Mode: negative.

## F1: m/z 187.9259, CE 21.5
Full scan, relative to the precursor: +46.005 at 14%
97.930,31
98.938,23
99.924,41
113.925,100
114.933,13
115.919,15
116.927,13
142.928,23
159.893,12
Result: Reads as inorganic or metal-containing ion. Confidence 0.80. Observed at 181 s.

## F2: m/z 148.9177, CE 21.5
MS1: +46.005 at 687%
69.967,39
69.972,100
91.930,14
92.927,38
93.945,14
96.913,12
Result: Reads as inorganic or metal-containing ion. Confidence 0.80. Observed at 181 s.

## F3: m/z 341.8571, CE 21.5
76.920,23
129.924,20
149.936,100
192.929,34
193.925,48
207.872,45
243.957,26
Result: Reads as inorganic or metal-containing ion. Confidence 0.80. Observed at 181 s.

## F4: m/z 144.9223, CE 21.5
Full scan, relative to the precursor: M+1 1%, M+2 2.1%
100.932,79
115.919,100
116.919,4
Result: Reads as inorganic or metal-containing ion. Confidence 0.80. Observed at 182 s.

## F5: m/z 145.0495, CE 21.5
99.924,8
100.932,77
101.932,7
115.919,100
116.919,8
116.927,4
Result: Reads as inorganic or metal-containing ion. Confidence 0.80. The spectrum may be mixed. Observed at 182 s.

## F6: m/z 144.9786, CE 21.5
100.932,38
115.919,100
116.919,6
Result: Reads as inorganic or metal-containing ion. Confidence 0.80. The spectrum may be mixed. Observed at 182 s.

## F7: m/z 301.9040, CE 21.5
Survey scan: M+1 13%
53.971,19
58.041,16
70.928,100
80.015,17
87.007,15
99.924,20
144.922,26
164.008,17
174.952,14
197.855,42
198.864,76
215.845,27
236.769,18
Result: Reads as inorganic or metal-containing ion. Confidence 0.65. Observed at 182 s.

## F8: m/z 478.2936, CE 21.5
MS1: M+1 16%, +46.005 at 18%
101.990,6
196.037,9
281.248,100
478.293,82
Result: Likely formula C23H46NO7P ([M-H]-, ion C23H45NO7P-). Confidence 0.81. Observed at 182 s.
Peak formulas, by exact mass: 196.037 = C5H11NO5P-; 281.248 = C18H33O2-; 478.293 = precursor

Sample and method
Species: Solanum lycopersicum
Acquired on: Thermo Q Exactive Plus Orbitrap
Strain: Moneymaker
Extract: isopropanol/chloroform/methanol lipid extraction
Method: C30 reversed phase, negative mode
Treatment: hypoxia (48 h waterlogging)
Material: roots
Run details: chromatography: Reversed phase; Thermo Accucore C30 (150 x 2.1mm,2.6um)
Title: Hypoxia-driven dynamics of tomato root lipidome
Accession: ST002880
